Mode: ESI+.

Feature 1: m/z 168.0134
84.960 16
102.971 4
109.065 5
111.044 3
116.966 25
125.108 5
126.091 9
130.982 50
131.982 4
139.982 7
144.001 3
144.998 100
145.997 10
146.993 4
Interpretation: Likely inorganic or metal-containing ion. A better scan would help confirm this. (p = 0.78). RT 38 s.

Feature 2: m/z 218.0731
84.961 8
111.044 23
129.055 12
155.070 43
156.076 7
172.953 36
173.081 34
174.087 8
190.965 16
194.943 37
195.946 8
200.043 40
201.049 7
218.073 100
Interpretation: No confident match or formula. RT 35 s.

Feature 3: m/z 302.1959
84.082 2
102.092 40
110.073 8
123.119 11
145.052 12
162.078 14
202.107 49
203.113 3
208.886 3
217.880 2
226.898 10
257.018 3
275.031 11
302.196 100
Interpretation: C15H28NO5+; most likely C15H27NO5 as [M+H]+. No structure assigned. A better scan would help confirm this. (p = 0.75). RT 33 s.
Assigned peaks: 302.196 precursor | 202.107 C9H16NO4+ | 145.052 C9H7NO+• | 102.092 C5H12NO+ | 84.082 C5H10N+

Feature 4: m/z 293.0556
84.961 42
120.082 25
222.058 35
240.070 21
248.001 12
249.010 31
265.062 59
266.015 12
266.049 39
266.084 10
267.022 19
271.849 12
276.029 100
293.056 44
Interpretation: Probably not a sample metabolite as such: iron adduct ion, FeC10H18N2O3Na+. (p = 0.80). RT 36 s.

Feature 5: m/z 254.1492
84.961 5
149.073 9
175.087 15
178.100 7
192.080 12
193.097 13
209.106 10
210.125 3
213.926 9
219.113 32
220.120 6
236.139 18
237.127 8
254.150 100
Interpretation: Losses from the precursor: H2O to 236.139, H2O + NH3 to 219.113. Candidate ion formulas, none certain: C12H20N3O3+ 0.75. If right, neutral C12H19N3O3, [M+H]+. Assuming C12H20N3O3+: fragment formulas: 236.139 C12H18N3O2+, 219.113 C12H15N2O2+, 210.125 C10H16N3O2+, 193.097 C10H13N2O2+, 175.087 C10H11N2O+. RT 28 s.

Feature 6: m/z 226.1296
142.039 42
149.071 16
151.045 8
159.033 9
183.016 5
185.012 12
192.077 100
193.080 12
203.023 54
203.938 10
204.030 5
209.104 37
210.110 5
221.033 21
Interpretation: Tentative composition C9H16N5O2+. Some main peaks are unassigned, so the spectrum may be mixed. RT 49 s.

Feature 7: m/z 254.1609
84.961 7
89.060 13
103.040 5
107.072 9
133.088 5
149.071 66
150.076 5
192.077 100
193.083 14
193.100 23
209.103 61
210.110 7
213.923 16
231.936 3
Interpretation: Losses from the precursor: C2H7N to 209.103. Fragments with one fitting formula: 89.060 C4H9O2+. RT 42 s.

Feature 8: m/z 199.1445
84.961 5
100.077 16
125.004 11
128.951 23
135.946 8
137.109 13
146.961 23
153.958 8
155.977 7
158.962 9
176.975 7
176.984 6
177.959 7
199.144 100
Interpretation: Tentative composition C10H19N2O2+. This spectrum alone may not be enough to confirm it. RT 30 s.

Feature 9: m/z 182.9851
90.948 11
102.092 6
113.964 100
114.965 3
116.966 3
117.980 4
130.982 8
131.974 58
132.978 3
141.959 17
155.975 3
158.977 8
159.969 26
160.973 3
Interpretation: Likely inorganic or metal-containing ion. (p = 0.80). RT 41 s.

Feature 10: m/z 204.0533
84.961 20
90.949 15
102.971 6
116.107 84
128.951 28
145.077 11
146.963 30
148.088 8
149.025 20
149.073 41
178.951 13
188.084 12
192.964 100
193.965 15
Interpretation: Tentative composition C8H11KN3O+. This ion alone may not settle the call. Some main peaks are unassigned, so the spectrum may be mixed. RT 27 s.

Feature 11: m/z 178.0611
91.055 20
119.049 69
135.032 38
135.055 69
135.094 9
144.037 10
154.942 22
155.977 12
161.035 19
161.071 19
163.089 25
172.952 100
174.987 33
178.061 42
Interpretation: The ion is C8H8N3O2+. RT 35 s.

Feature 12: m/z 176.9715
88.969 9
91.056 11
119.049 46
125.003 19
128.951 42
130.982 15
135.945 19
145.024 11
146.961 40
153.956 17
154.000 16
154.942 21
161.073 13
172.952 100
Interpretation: Probably not a sample metabolite as such: iron adduct ion, FeC3H7NO4+. (p = 0.94). RT 47 s.

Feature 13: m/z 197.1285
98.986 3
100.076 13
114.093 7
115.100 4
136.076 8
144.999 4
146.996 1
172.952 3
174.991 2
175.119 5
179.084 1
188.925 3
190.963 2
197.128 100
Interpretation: Tentative composition C10H17N2O2+. RT 25 s.

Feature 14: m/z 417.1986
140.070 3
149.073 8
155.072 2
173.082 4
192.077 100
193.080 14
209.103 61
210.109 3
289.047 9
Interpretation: Tentative composition C18H25N8O4+. This ion alone may not settle the call. (p = 0.77). RT 47 s.
Assigned peaks: 209.103 C9H13N4O2+ | 192.077 C9H10N3O2+

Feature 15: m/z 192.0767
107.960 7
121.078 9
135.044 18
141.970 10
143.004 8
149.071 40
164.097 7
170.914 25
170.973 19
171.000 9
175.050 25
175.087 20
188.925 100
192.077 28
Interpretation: Tentative composition C9H10N3O2+. Some main peaks are unassigned, so the spectrum may be mixed. RT 28 s.

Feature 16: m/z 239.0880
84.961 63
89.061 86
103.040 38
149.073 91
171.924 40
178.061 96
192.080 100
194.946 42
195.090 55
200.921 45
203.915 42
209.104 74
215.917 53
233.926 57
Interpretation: No annotation. RT 35 s.

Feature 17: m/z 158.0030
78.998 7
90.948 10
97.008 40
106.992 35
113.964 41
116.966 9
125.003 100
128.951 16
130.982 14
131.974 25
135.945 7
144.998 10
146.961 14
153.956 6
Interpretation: Likely inorganic or metal-containing ion. (p = 0.80). RT 26 s.

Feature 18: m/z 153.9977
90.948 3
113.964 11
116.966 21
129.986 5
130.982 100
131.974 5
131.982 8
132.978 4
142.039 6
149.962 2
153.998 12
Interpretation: Likely inorganic or metal-containing ion. (p = 0.80). RT 50 s.

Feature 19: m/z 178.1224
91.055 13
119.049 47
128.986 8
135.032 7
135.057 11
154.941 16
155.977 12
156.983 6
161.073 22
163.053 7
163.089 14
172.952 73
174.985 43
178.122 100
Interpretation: Tentative composition C11H16NO+. Some main peaks are unassigned, so the spectrum may be mixed. RT 41 s.

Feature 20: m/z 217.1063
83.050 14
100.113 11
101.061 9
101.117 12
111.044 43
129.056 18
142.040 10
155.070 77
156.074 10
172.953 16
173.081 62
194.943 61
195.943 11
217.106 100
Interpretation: Fragments with one fitting formula: 111.044 C6H7O2+, 83.050 C5H7O+. RT 44 s.

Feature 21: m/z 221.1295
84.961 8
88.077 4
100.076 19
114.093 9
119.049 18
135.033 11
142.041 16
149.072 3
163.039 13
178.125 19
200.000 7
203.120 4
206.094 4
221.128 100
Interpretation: The ion is C12H17N2O2+. A better scan would help confirm this. RT 36 s.

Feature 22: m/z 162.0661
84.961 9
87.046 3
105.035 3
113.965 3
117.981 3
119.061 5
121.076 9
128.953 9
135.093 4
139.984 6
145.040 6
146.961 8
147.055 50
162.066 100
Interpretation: The ion is C8H8N3O+. A better scan would help confirm this. RT 29 s.

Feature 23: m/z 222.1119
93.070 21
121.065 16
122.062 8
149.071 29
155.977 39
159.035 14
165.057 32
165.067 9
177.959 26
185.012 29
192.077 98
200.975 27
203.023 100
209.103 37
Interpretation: The ion is C12H16NO3+. A better scan would help confirm this. Some main peaks are unassigned, so the spectrum may be mixed. RT 50 s.

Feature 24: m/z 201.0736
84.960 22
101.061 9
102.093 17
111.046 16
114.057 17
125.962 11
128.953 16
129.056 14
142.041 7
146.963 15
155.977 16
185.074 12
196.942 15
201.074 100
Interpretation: Tentative composition C7H14NaO5+. This spectrum alone may not be enough to confirm it. Some main peaks are unassigned, so the spectrum may be mixed. RT 43 s.

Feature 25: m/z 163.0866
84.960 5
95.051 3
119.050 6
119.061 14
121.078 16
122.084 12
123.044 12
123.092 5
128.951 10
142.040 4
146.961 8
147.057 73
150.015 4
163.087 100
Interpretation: The ion is C9H11N2O+. A better scan would help confirm this. RT 27 s.

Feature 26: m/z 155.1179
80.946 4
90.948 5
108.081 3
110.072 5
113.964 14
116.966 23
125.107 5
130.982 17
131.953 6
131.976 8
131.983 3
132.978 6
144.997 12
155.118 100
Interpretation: C8H15N2O+; most likely C8H14N2O as [M+H]+. No structure assigned. RT 27 s.

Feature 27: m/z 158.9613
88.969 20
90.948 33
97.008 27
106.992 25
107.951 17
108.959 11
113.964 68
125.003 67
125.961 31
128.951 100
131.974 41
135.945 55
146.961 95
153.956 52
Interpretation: Likely inorganic or metal-containing ion. (p = 0.80). RT 48 s.

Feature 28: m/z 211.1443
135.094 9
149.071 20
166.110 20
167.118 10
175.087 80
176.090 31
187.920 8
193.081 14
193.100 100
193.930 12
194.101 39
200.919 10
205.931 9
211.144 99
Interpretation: C11H19N2O2+; most likely C11H18N2O2 as [M+H]+. No structure assigned. Some main peaks are unassigned, so the spectrum may be mixed. RT 32 s.

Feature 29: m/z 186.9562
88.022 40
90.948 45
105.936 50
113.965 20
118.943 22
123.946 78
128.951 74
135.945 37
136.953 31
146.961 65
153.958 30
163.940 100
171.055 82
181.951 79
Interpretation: Likely inorganic or metal-containing ion. (p = 0.80). RT 31 s.

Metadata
Organism or sample type: Homo sapiens
MS platform: Q Exactive
Preparation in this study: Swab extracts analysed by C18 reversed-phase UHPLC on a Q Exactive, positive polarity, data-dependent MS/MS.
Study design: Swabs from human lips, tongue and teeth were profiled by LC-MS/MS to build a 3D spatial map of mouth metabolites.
Material: mouth swab
Method: C18 RP-UHPLC, Q Exactive, positive mode
Study: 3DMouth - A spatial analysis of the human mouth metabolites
Keywords: Human, Swab, Mouth, Teeth
